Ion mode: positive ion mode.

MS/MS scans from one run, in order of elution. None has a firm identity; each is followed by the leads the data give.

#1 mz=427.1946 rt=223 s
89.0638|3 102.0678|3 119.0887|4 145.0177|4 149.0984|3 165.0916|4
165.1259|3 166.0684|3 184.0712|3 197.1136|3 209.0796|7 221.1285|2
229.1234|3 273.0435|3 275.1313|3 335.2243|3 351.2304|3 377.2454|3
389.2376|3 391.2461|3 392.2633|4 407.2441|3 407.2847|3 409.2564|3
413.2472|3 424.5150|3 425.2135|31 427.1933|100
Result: Tentative composition C19H32NaO9+. Another ion of the same compound would help confirm this.

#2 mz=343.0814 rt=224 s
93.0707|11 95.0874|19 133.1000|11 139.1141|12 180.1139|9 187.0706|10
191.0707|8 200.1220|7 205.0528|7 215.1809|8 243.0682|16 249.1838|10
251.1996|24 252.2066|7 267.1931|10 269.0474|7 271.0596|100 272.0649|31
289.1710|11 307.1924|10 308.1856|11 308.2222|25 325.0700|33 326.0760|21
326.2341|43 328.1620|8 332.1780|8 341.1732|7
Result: Composition C18H15O7+; not identified further. Some main peaks are unassigned, so the spectrum may be mixed.

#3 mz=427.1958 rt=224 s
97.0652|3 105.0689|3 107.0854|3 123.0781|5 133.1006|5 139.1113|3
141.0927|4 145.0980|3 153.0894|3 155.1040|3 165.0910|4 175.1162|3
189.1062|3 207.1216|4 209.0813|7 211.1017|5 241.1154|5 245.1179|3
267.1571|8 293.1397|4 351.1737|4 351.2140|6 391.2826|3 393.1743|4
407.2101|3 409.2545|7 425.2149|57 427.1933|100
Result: Fragments with one fitting formula: 165.0910 C10H13O2+, 139.1113 C9H15O+, 133.1006 C10H13+, 107.0854 C8H11+, 97.0652 C6H9O+. No confident formula. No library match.

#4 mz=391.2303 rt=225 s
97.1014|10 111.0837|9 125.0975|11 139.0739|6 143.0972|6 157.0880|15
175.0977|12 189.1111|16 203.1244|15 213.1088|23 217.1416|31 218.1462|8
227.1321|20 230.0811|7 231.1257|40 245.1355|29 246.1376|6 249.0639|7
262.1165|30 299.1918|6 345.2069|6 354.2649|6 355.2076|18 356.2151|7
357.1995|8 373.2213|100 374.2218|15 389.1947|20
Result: Tentative composition C20H33F2O5+. This scan alone may not settle the call.

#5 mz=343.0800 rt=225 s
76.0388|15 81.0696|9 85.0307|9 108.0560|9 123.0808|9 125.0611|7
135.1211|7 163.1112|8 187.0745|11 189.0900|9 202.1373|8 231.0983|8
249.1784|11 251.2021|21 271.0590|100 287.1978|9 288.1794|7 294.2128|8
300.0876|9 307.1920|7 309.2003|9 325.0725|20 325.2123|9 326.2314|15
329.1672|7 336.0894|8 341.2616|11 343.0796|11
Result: Tentative composition C18H15O7+. This scan alone may not settle the call. Confidence 0.89.
Peak formulas, by exact mass: 81.0696 C6H9+ | 187.0745 C12H11O2+ | 271.0590 C15H11O5+ | 343.0796 C18H15O7+ (precursor)
Chance of each structure for C18H14O7 [M+H]+: Hydroxydihydrosterigmatocystin, COc1cc2c(c3oc4cccc(O)c4c(=O)c13)C1CC(O)OC1O2: 0.11 | CC(O)C(=O)Oc1cc(O)c2c(=O)cc(-c3ccc(O)cc3)oc2c1: 0.04 | other: 0.85

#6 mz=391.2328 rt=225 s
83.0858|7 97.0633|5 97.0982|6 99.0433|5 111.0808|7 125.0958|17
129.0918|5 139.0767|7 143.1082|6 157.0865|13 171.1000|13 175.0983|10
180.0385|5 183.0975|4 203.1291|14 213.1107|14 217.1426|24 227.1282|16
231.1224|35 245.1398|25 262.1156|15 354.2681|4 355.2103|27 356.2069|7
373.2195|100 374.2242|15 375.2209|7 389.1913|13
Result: Composition C19H35O8+; not identified further.

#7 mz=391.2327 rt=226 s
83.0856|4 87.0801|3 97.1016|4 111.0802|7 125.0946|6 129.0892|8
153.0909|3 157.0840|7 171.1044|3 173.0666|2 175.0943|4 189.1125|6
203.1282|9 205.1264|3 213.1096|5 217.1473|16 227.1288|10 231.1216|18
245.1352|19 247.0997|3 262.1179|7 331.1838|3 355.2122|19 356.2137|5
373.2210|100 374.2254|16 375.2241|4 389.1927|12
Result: Tentative composition C19H35O8+. This scan alone may not settle the call. Confidence 0.75.
Peak formulas, by exact mass: 97.1016 C7H13+ | 111.0802 C7H11O+ | 189.1125 C9H17O4+ | 203.1282 C10H19O4+ | 231.1216 C11H19O5+ | 355.2122 C19H31O6+ | 373.2210 C19H33O7+
Chance of each structure for C19H34O8 [M+H]+: CCC(CC(C)C(=O)OCC(O)COC(=O)CCCCCCO)C(=O)OC: 0.13 | other: 0.87

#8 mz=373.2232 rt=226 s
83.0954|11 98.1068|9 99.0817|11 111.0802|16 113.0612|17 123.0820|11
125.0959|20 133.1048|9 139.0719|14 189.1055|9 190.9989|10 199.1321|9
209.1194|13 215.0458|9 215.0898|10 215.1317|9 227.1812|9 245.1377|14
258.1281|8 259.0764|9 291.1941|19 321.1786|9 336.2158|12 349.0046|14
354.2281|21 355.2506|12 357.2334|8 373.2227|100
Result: Tentative composition C19H33O7+. This scan alone may not settle the call.

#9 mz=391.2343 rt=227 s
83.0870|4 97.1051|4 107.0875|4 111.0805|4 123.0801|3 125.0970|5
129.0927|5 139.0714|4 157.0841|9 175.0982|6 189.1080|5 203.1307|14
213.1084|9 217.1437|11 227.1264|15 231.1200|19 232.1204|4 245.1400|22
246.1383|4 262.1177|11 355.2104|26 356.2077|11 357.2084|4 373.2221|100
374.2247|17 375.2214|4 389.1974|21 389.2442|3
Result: Tentative composition C19H35O8+. This scan alone may not settle the call. Confidence 0.75.
Peak formulas, by exact mass: 217.1437 C11H21O4+ | 227.1264 C12H19O4+ | 355.2104 C19H31O6+ | 373.2221 C19H33O7+
Chance of each structure for C19H34O8 [M+H]+: CCC(CC(C)C(=O)OCC(O)COC(=O)CCCCCCO)C(=O)OC: 0.13 | other: 0.87

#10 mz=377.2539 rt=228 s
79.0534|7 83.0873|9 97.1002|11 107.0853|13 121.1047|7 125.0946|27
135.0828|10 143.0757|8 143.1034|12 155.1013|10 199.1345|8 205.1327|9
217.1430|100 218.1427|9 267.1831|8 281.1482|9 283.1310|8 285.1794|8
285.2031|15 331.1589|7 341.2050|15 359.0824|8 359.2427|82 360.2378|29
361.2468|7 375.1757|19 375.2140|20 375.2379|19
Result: Tentative composition C19H37O7+. This scan alone may not settle the call. Confidence 0.88.
Peak formulas, by exact mass: 79.0534 C6H7+ | 97.1002 C7H13+ | 107.0853 C8H11+ | 217.1430 C11H21O4+ | 359.2427 C19H35O6+
Chance of each structure for C19H36O7 [M+H]+: CC(C)(CCCCOCCCCC(C)(C)C(=O)OCC(O)CO)C(=O)O (in silico): 0.09 | CCCC(CCC)(OCC(CO)OC(CCC)(CCC)C(=O)O)C(=O)O: 0.04 | CCCC(CCC)(OCC(O)COC(CCC)(CCC)C(=O)O)C(=O)O: 0.04 | other: 0.83

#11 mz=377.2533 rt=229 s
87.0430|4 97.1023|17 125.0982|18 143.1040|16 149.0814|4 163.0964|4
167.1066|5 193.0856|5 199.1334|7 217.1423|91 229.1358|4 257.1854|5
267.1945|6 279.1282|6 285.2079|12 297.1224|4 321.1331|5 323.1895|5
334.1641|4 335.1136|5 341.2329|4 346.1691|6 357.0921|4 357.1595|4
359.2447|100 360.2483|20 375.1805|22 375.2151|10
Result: Tentative composition C19H37O7+. This scan alone may not settle the call.

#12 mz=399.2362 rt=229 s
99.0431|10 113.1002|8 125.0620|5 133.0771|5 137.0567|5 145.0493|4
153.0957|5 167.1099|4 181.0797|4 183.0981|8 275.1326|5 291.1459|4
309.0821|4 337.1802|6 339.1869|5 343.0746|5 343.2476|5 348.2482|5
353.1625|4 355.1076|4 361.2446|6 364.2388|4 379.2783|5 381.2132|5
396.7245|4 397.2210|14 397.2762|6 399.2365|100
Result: Tentative composition C21H35O7+. This scan alone may not settle the call.

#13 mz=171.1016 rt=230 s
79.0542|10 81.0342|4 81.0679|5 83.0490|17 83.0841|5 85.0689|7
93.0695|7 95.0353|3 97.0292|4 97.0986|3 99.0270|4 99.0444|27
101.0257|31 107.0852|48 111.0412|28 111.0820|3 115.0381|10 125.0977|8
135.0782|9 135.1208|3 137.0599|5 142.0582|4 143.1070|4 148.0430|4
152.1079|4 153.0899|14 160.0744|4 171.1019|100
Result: Composition C9H15O3+; not identified further. This scan alone may not settle the call. Confidence 0.98.
Peak formulas, by exact mass: 79.0542 C6H7+ | 81.0342 C5H5O+ | 83.0490 C5H7O+ | 93.0695 C7H9+ | 97.0292 C5H5O2+ | 99.0444 C5H7O2+ | 107.0852 C8H11+ | 115.0381 C5H7O3+ | 137.0599 C8H9O2+ | 143.1070 C8H15O2+ | 153.0899 C9H13O2+ | 171.1019 C9H15O3+ (precursor)
Chance of each structure for C9H14O3 [M+H]+: 5-[(1R)-1-hydroxybutyl]-3-methylideneoxolan-2-one, C=C1CC(C(O)CCC)OC1=O: 0.13 | CC1CC2OC(=O)CC2C1CO: 0.12 | Myrotheciumone A, CC1C2CC(=O)OC2CC1(C)O: 0.06 | other: 0.69

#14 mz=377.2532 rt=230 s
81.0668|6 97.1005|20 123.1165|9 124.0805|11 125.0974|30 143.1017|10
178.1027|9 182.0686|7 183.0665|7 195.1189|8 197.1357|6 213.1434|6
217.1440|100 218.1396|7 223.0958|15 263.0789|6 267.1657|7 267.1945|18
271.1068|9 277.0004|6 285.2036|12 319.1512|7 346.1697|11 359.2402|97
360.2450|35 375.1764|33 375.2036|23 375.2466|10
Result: C19H37O7+; most likely C19H36O7 as [M+H]+. No structure assigned.

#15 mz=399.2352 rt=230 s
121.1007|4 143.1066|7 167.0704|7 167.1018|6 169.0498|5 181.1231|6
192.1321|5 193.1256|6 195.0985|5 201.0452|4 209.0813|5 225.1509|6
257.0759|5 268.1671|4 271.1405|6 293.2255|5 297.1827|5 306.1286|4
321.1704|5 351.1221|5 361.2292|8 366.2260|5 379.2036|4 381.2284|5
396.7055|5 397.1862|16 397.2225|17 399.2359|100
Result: Tentative composition C19H36NaO7+. Another ion of the same compound would help confirm this.

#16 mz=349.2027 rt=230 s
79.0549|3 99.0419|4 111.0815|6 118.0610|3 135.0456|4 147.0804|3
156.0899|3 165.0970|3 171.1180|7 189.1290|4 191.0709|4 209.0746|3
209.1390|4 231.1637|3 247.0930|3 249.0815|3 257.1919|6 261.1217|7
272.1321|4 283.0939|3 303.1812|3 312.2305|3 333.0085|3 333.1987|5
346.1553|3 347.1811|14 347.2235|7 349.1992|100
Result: Tentative composition C20H29O5+. This scan alone may not settle the call.

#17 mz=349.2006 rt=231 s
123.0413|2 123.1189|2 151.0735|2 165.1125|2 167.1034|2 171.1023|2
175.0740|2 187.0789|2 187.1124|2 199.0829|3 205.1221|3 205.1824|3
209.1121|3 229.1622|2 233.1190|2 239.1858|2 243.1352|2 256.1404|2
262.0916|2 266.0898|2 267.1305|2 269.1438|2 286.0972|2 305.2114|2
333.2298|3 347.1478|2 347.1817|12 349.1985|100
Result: Tentative composition C20H29O5+.

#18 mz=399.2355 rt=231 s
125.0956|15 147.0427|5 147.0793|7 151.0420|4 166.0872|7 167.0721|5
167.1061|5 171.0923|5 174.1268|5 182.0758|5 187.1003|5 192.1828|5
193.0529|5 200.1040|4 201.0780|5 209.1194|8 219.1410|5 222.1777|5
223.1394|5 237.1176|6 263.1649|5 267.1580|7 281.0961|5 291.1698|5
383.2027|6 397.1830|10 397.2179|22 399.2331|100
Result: Fragments with one fitting formula: 174.1268 C12H16N+. No confident formula. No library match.

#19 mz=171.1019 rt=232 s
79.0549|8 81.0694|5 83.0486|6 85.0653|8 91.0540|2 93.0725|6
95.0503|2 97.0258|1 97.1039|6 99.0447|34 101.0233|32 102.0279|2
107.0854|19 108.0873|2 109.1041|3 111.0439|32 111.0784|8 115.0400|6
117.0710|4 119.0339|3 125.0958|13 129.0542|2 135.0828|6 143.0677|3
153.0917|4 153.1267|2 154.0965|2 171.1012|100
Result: C9H15O3+; most likely C9H14O3 as [M+H]+. No structure assigned. This scan alone may not settle the call. Confidence 0.82.
Peak formulas, by exact mass: 79.0549 C6H7+ | 81.0694 C6H9+ | 83.0486 C5H7O+ | 85.0653 C5H9O+ | 91.0540 C7H7+ | 99.0447 C5H7O2+ | 101.0233 C4H5O3+ | 107.0854 C8H11+ | 111.0439 C6H7O2+ | 125.0958 C8H13O+ | 129.0542 C6H9O3+ | 153.0917 C9H13O2+ | 171.1012 C9H15O3+ (precursor)
Chance of each structure for C9H14O3 [M+H]+: 4-methoxy-2-propyl-2,3-dihydropyran-6-one, CCCC1CC(OC)=CC(=O)O1: 0.10 | other: 0.90
